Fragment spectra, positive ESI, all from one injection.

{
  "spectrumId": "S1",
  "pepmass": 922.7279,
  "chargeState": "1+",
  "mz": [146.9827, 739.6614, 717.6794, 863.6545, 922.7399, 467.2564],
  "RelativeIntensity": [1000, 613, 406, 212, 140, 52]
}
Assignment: Losses from the precursor: C3H9N to 863.6545. Probably PC 44:1, C52H102NO8P, as [M+Na]+. This ion alone may not settle the call. Estimated probability 0.80. tR 1559 s.

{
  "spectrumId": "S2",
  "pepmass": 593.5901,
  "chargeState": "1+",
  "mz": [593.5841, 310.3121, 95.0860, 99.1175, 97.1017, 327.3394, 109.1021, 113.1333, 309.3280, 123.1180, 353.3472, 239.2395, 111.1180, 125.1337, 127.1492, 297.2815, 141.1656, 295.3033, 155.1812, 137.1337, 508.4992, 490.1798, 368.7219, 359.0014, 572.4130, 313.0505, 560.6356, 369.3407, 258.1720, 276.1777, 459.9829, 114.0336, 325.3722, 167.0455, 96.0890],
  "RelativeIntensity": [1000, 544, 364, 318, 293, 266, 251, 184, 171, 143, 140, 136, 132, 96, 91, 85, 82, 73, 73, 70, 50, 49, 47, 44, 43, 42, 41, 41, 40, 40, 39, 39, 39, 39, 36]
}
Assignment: Low-mass fragments fit 99.1175 C7H15+, 97.1017 C7H13+, 95.0860 C7H11+. tR 1566 s.

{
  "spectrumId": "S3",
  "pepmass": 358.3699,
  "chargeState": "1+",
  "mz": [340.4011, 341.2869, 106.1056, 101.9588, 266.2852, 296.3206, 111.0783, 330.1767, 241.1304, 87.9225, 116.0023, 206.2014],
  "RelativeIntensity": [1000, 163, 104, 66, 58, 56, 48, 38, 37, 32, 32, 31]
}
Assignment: Tentative composition C22H48NO2+. tR 1563 s.

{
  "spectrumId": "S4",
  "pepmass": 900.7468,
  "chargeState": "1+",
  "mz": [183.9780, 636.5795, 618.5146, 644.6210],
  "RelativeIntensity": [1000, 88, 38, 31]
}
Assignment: Ion formula C52H103NO8P+; adduct and structure open. A better scan would help confirm this. Estimated probability 0.92. tR 1563 s.

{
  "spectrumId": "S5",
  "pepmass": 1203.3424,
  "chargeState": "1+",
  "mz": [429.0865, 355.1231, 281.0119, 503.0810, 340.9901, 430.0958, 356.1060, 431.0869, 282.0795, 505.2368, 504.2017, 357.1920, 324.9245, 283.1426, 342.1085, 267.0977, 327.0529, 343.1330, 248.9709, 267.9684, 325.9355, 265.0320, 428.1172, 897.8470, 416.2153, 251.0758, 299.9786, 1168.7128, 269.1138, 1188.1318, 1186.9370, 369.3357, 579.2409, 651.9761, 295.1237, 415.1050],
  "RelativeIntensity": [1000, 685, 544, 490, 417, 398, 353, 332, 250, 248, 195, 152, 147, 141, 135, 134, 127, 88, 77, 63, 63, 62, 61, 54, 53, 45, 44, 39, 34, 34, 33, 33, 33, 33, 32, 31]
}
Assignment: Reads as siloxane background ion. A better scan would help confirm this. Estimated probability 0.93. tR 1563 s.

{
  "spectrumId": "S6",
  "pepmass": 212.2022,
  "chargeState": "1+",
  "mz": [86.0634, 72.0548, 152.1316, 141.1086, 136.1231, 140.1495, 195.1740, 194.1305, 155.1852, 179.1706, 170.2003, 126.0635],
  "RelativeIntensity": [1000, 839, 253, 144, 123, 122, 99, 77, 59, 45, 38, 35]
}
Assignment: Tentative composition C13H26NO+. A better scan would help confirm this. Much of the strong signal is not assigned to this ion. tR 1566 s.

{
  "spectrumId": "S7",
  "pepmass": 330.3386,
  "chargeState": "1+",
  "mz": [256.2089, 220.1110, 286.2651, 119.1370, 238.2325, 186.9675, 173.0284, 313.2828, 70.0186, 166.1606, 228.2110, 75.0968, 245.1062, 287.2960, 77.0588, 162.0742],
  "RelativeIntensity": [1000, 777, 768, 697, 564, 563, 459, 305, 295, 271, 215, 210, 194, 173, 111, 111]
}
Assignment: Tentative composition C20H44NO2+. Much of the strong signal is not assigned to this ion. tR 1565 s.

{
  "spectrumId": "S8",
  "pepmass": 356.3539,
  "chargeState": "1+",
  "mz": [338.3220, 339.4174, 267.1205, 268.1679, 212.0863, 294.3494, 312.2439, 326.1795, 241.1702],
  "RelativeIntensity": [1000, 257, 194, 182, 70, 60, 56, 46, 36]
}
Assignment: Tentative composition C22H46NO2+. Much of the strong signal is not assigned to this ion. tR 1561 s.

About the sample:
Source: Homo sapiens
Acquired on: LTQ Orbitrap Velos
Preparation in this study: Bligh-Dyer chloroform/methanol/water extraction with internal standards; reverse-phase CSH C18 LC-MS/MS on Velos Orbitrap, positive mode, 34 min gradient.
Material: cells
Treatment: viral protein NSP9 plasmid
Strain: HEK293T
Time: 48 h
Title: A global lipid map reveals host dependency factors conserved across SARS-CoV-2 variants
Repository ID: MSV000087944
